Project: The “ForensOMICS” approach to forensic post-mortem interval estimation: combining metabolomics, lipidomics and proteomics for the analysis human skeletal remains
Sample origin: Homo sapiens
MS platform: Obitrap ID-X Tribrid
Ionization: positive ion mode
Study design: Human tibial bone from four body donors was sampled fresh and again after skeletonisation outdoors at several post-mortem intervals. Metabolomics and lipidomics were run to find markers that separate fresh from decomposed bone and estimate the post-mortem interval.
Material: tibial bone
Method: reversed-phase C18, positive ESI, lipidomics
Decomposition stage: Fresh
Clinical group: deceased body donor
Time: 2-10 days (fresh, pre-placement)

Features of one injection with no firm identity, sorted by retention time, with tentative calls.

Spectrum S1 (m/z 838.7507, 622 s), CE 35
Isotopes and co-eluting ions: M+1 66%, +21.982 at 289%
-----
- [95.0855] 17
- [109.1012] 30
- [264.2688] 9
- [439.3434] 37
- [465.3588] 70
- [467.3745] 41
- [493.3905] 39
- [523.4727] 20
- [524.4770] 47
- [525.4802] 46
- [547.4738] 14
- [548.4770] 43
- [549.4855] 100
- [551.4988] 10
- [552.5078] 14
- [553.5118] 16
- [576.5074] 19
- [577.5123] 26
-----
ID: Ion formula probably C51H100NO7+.

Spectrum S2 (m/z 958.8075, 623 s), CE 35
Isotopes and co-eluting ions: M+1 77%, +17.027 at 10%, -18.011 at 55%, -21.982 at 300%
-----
- [105.0700] 16 [C8H9+]
- [107.0856] 21 [C8H11+]
- [109.1012] 21 [C8H13+]
- [121.1013] 26
- [135.1171] 23
- [289.2534] 19 [C20H33O+]
- [305.2483] 31 [C20H33O2+]
- [321.2430] 21 [C20H33O3+]
- [339.2910] 17 [C21H39O3+]
- [601.5203] 100 [C39H69O4+]
- [603.5362] 46 [C39H71O4+]
- [625.5200] 36 [C41H69O4+]
- [627.5367] 28 [C41H71O4+]
- [641.5154] 55 [C41H69O5+]
- [643.5316] 49 [C41H71O5+]
- [659.5267] 28 [C41H71O6+]
- [907.7751] 42
- [958.8011] 22 [precursor]
-----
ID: Ion formula probably C59H108NO8+.

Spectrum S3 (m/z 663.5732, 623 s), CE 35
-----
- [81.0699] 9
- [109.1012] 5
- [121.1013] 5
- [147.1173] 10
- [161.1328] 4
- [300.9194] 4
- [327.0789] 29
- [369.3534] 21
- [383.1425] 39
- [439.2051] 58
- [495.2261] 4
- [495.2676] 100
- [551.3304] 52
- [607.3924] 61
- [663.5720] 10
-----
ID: Low-mass fragments fit 147.1173 C11H15+, 81.0699 C6H9+. The spectrum may be mixed.

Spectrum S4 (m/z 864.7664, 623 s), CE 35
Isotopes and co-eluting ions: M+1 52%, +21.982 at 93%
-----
- [95.0855] 16 [C7H11+]
- [97.1012] 4 [C7H13+]
- [107.0856] 5 [C8H11+]
- [109.1012] 10 [C8H13+]
- [121.1012] 7
- [123.1170] 5 [C9H15+]
- [135.1170] 5
- [149.1327] 4 [C11H17+]
- [263.2376] 10 [C18H31O+]
- [313.2742] 7 [C19H37O3+]
- [547.4734] 39 [C35H63O4+]
- [549.4890] 65 [C35H65O4+]
- [573.4891] 100
- [575.5046] 26 [C37H67O4+]
- [577.5200] 30 [C37H69O4+]
- [601.5204] 25
- [811.7193] 7 [C53H95O5+]
- [829.7294] 44 [C53H97O6+]
-----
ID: Ion formula C53H102NO7+; adduct and structure open. Likely class: Glycerolipids.

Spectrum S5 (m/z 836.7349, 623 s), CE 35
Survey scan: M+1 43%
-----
- [89.0596] 7
- [95.0855] 15 [C7H11+]
- [109.1011] 11 [C8H13+]
- [123.1168] 6 [C9H15+]
- [133.0860] 7
- [279.2326] 7 [C18H31O2+]
- [521.4583] 13 [C33H61O4+]
- [523.4733] 44 [C33H63O4+]
- [537.4528] 26 [C33H61O5+]
- [545.4581] 9
- [549.4890] 33 [C35H65O4+]
- [551.5024] 7 [C35H67O4+]
- [562.4543] 6
- [563.4681] 100 [C35H63O5+]
- [565.4840] 10 [C35H65O5+]
- [577.5206] 38 [C37H69O4+]
- [591.4997] 47 [C37H67O5+]
- [801.6993] 6 [C51H93O6+]
-----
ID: Ion formula probably C51H98NO7+.

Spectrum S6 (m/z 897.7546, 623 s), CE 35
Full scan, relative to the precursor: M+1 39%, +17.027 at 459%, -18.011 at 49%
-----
- [95.0856] 32 [C7H11+]
- [107.0856] 13 [C8H11+]
- [109.1013] 12 [C8H13+]
- [121.1014] 18
- [135.1171] 11
- [261.2219] 13 [C18H29O+]
- [277.2170] 24 [C18H29O2+]
- [278.2200] 11
- [339.2901] 15 [C21H39O3+]
- [551.5047] 26 [C35H67O4+]
- [599.5055] 46 [C39H67O4+]
- [601.5204] 13 [C39H69O4+]
- [603.5360] 28 [C39H71O4+]
- [604.5401] 39
- [615.4995] 46 [C39H67O5+]
- [616.5035] 100
- [880.7466] 29 [C55H101NaO6+•]
- [881.7609] 31
-----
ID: Ion formula probably C55H102NaO7+.

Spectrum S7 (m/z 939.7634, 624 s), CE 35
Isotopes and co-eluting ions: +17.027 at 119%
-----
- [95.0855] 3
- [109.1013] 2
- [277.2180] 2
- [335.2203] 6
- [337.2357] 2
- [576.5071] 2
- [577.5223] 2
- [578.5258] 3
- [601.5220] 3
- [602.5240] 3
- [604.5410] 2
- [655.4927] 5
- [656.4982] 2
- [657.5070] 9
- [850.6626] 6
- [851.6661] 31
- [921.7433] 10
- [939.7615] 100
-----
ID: Ion formula probably C57H104NaO8+. Another ion of the same compound would help confirm this.

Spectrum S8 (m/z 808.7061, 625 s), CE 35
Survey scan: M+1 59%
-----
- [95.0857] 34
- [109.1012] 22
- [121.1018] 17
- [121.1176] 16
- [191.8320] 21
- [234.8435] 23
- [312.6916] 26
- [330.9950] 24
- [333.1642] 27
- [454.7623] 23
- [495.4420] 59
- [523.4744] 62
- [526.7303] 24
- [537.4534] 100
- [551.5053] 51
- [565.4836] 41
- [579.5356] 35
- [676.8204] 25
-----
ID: Low-mass fragments fit 109.1012 C8H13+, 95.0857 C7H11+.

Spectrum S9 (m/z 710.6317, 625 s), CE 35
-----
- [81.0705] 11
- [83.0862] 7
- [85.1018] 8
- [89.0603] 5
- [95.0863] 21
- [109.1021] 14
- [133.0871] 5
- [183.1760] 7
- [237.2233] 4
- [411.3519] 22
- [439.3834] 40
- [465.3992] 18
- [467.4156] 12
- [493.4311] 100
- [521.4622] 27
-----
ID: Ion formula C43H84NO6+; adduct and structure open. This scan alone may not settle the call.

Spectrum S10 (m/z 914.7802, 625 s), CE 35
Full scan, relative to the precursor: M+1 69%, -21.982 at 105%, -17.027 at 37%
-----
- [95.0856] 17 [C7H11+]
- [121.1013] 14
- [151.1120] 13 [C10H15O+]
- [277.2170] 61 [C18H29O2+]
- [278.2203] 25
- [575.5045] 43 [C37H67O4+]
- [587.4684] 19 [C37H63O5+]
- [589.4845] 20 [C37H65O5+]
- [597.4893] 27 [C39H65O4+]
- [601.5201] 29 [C39H69O4+]
- [602.5245] 20
- [603.5316] 44
- [613.4838] 47 [C39H65O5+]
- [614.4879] 31
- [615.4969] 100 [C39H67O5+]
- [616.5040] 28 [C39H68O5+•]
- [617.5094] 40
- [879.7449] 30 [C57H99O6+]
-----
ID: Ion formula probably C57H104NO7+.

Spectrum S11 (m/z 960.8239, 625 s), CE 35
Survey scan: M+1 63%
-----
- [105.0700] 6 [C8H9+]
- [107.0855] 8 [C8H11+]
- [109.1012] 8 [C8H13+]
- [121.1011] 10
- [135.1170] 11
- [139.1120] 6 [C9H15O+]
- [151.1121] 5 [C10H15O+]
- [261.2222] 6 [C18H29O+]
- [265.2530] 9 [C18H33O+]
- [277.2168] 29 [C18H29O2+]
- [339.2903] 13 [C21H39O3+]
- [533.4216] 5 [C33H57O5+]
- [599.5032] 9 [C39H67O4+]
- [603.5362] 83 [C39H71O4+]
- [615.4996] 100 [C39H67O5+]
- [797.6689] 5
- [842.7242] 7 [C53H96NO6+]
- [942.8102] 5 [C59H108NO7+]
-----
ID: Ion formula probably C59H110NO8+.

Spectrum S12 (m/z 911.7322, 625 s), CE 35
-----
- [247.1307] 5 [C13H20NaO3+]
- [335.2198] 6 [C18H32NaO4+]
- [541.3878] 7 [C32H54NaO5+]
- [567.4031] 7 [C34H56NaO5+]
- [577.5199] 7 [C37H69O4+]
- [578.5231] 8
- [599.5031] 4
- [620.5336] 7
- [629.4765] 5
- [655.4928] 5 [C39H68NaO6+]
- [781.5993] 7
- [823.6443] 100 [C50H88NaO7+]
- [893.7220] 35 [C55H98NaO7+]
- [894.7310] 4
- [911.7330] 74 [precursor]
-----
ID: Ion formula probably C55H100NaO8+.

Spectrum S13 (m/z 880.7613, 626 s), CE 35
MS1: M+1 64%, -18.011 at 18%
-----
- [93.0696] 12 [C7H9+]
- [95.0853] 31 [C7H11+]
- [107.0853] 9 [C8H11+]
- [109.1009] 16 [C8H13+]
- [121.1010] 11
- [123.1165] 11 [C9H15+]
- [149.1324] 9 [C11H17+]
- [259.2058] 11 [C18H27O+]
- [261.2215] 20 [C18H29O+]
- [277.2163] 34 [C18H29O2+]
- [313.2741] 24 [C19H37O3+]
- [547.4739] 26 [C35H63O4+]
- [549.4890] 43 [C35H65O4+]
- [551.5048] 100 [C35H67O4+]
- [573.4892] 90
- [575.5043] 17 [C37H67O4+]
- [577.5204] 40 [C37H69O4+]
- [589.4841] 95
-----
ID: Ion formula probably C53H102NO8+.

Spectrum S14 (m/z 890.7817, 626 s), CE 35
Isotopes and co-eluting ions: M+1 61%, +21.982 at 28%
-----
- [93.0697] 8 [C7H9+]
- [95.0853] 18 [C7H11+]
- [109.1010] 10 [C8H13+]
- [121.1010] 10
- [135.1167] 9
- [149.1324] 10 [C11H17+]
- [243.2109] 8 [C18H27+]
- [261.2214] 21 [C18H29O+]
- [263.2371] 8 [C18H31O+]
- [339.2904] 10 [C21H39O3+]
- [573.4890] 100 [C37H65O4+]
- [575.5045] 44 [C37H67O4+]
- [577.5203] 24 [C37H69O4+]
- [599.5049] 43
- [601.5207] 34 [C39H69O4+]
- [603.5363] 15 [C39H71O4+]
- [837.7338] 11 [C55H97O5+]
- [855.7453] 73 [C55H99O6+]
-----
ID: Ion C55H104NO7+, likely [M+NH4]+ of C55H100O7; structure open. Likely class: Glycerolipids.

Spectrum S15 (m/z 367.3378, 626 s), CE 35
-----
- [66.0361] 11
- [81.0700] 36 [C6H9+]
- [95.0857] 20 [C7H11+]
- [105.0705] 14 [C8H9+]
- [107.0855] 13 [C8H11+]
- [109.1015] 13 [C8H13+]
- [117.0703] 14 [C9H9+]
- [117.0912] 12
- [131.0856] 17 [C10H11+]
- [133.1012] 25 [C10H13+]
- [145.1014] 46 [C11H13+]
- [147.1170] 19 [C11H15+]
- [159.1175] 37 [C12H15+]
- [165.8915] 11
- [220.2241] 11
- [234.1650] 12
- [342.3791] 12
- [367.3374] 100 [precursor]
-----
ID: Ion formula probably C27H43+.
Possible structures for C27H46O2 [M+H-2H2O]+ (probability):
  4beta-hydroxy-cholesterol (LMST01010014), CC(C)CCCC(C)C1CCC2C3CC=C4C(O)C(O)CCC4(C)C3CCC12C: 0.15
  20S-Hydroxycholesterol, CC(C)CCCC(C)(O)C1CCC2C3CC=C4CC(O)CCC4(C)C3CCC21C: 0.07
  7alpha-Hydroxycholesterol, CC(C)CCCC(C)C1CCC2C3C(O)C=C4CC(O)CCC4(C)C3CCC12C: 0.03
  not listed: 0.75

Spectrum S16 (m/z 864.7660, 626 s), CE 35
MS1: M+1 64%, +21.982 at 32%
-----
- [95.0855] 16 [C7H11+]
- [109.1012] 10 [C8H13+]
- [121.1012] 6
- [123.1169] 5 [C9H15+]
- [135.1169] 7
- [235.2061] 7 [C16H27O+]
- [261.2217] 6 [C18H29O+]
- [263.2375] 6 [C18H31O+]
- [313.2745] 10 [C19H37O3+]
- [547.4739] 36 [C35H63O4+]
- [549.4895] 57 [C35H65O4+]
- [551.5038] 5 [C35H67O4+]
- [573.4897] 100
- [575.5045] 16 [C37H67O4+]
- [577.5209] 34 [C37H69O4+]
- [601.5212] 20
- [811.7203] 7 [C53H95O5+]
- [829.7308] 42 [C53H97O6+]
-----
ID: Ion formula C53H102NO7+; adduct and structure open. Likely class: Glycerolipids.

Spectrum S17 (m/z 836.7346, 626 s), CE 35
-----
- [95.0856] 11 [C7H11+]
- [109.1013] 8 [C8H13+]
- [123.1169] 4 [C9H15+]
- [133.0862] 5
- [169.1228] 7 [C10H17O2+]
- [183.1383] 7 [C11H19O2+]
- [279.2326] 9 [C18H31O2+]
- [521.4573] 8 [C33H61O4+]
- [523.4733] 39 [C33H63O4+]
- [537.4535] 8 [C33H61O5+]
- [545.4579] 5
- [549.4891] 9 [C35H65O4+]
- [551.5039] 9 [C35H67O4+]
- [563.4681] 100 [C35H63O5+]
- [565.4835] 4 [C35H65O5+]
- [577.5200] 10 [C37H69O4+]
- [591.4995] 46 [C37H67O5+]
-----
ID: Ion formula probably C51H98NO7+. The spectrum may be mixed.

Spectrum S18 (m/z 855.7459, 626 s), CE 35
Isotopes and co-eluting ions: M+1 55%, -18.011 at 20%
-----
- [93.0697] 4 [C7H9+]
- [95.0853] 12 [C7H11+]
- [109.1010] 6 [C8H13+]
- [121.1010] 6
- [149.1323] 4 [C11H17+]
- [261.2215] 8 [C18H29O+]
- [313.2742] 6 [C19H37O3+]
- [523.4721] 5 [C33H63O4+]
- [524.4771] 6
- [525.4679] 8 [C36H61O2+]
- [543.4778] 4 [C36H63O3+]
- [548.4767] 4
- [573.4889] 11 [C37H65O4+]
- [577.5201] 8 [C37H69O4+]
- [599.5047] 34 [C39H67O4+]
- [601.5200] 5 [C39H69O4+]
- [837.7328] 8 [C55H97O5+]
- [855.7450] 100 [precursor]
-----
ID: Ion formula probably C55H99O6+.

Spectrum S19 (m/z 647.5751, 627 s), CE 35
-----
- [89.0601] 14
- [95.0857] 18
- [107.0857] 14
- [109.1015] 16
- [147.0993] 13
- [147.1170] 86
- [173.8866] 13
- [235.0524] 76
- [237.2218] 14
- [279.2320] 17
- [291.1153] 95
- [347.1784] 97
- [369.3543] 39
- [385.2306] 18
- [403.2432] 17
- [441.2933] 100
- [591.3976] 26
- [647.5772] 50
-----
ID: Ion formula probably C45H75O2+. This scan alone may not settle the call.

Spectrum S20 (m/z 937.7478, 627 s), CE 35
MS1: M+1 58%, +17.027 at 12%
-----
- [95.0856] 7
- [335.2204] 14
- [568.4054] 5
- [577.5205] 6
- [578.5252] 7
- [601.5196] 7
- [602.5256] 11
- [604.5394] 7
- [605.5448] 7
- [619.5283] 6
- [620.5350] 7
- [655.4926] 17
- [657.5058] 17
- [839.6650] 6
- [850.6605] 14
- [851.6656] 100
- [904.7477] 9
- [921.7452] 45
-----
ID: Ion formula probably C57H102NaO8+. This scan alone may not settle the call.

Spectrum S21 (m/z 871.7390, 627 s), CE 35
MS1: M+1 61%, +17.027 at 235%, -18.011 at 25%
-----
- [93.0699] 18 [C7H9+]
- [95.0856] 38 [C7H11+]
- [109.1012] 18 [C8H13+]
- [121.1013] 19
- [135.1170] 18
- [261.2219] 36 [C18H29O+]
- [277.2167] 27 [C18H29O2+]
- [573.4891] 100 [C37H65O4+]
- [575.5050] 27 [C37H67O4+]
- [577.5203] 70 [C37H69O4+]
- [578.5241] 54
- [590.4879] 47
- [599.5051] 80 [C39H67O4+]
- [601.5205] 26 [C39H69O4+]
- [615.4996] 32 [C39H67O5+]
- [616.5035] 69
- [854.7316] 19
- [855.7453] 97
-----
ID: Ion C55H99O7+, likely [M+H]+ of C55H98O7; structure open. Likely class: Glycerolipids. This scan alone may not settle the call.

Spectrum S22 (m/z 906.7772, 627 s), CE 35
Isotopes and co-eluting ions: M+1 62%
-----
- [93.0699] 15 [C7H9+]
- [95.0855] 28 [C7H11+]
- [109.1012] 17 [C8H13+]
- [121.1012] 14
- [135.1169] 13
- [149.1326] 11 [C11H17+]
- [243.2112] 12 [C18H27+]
- [261.2219] 24 [C18H29O+]
- [265.2532] 12 [C18H33O+]
- [277.2167] 36 [C18H29O2+]
- [313.2741] 14 [C19H37O3+]
- [339.2903] 12 [C21H39O3+]
- [573.4893] 28 [C37H65O4+]
- [575.5053] 14 [C37H67O4+]
- [577.5204] 100 [C37H69O4+]
- [589.4837] 28 [C37H65O5+]
- [599.5046] 30
- [615.4995] 35
-----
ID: Ion formula probably C55H104NO8+.

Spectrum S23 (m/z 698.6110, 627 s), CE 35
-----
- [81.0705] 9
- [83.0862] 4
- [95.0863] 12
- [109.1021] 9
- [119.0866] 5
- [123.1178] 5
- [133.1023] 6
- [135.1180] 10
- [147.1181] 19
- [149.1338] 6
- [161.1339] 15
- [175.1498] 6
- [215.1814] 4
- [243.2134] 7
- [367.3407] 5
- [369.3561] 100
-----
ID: Low-mass fragments fit 95.0863 C7H11+, 81.0705 C6H9+.

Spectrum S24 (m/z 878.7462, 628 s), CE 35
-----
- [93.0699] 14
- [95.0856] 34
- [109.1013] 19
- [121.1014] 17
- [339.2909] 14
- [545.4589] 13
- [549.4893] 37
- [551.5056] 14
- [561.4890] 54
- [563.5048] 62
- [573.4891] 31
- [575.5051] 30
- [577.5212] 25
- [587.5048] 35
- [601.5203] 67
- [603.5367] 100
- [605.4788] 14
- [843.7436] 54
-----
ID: Low-mass fragments fit 109.1013 C8H13+, 95.0856 C7H11+, 93.0699 C7H9+. The spectrum may be mixed.

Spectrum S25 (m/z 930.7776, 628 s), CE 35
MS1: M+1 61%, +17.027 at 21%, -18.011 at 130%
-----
- [95.0856] 15 [C7H11+]
- [97.1012] 10 [C7H13+]
- [121.1014] 12
- [125.0965] 8 [C8H13O+]
- [131.0858] 10 [C10H11+]
- [173.1327] 8 [C13H17+]
- [292.7476] 8
- [293.2119] 14 [C18H29O3+]
- [339.2893] 12 [C21H39O3+]
- [577.5203] 100 [C37H69O4+]
- [603.5366] 42 [C39H71O4+]
- [613.4843] 19 [C39H65O5+]
- [631.4951] 27 [C39H67O6+]
- [639.5008] 9
- [731.8246] 8
- [773.6320] 15 [C48H85O7+]
- [879.7439] 8
- [895.7479] 12
-----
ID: Ion formula probably C57H104NO8+.
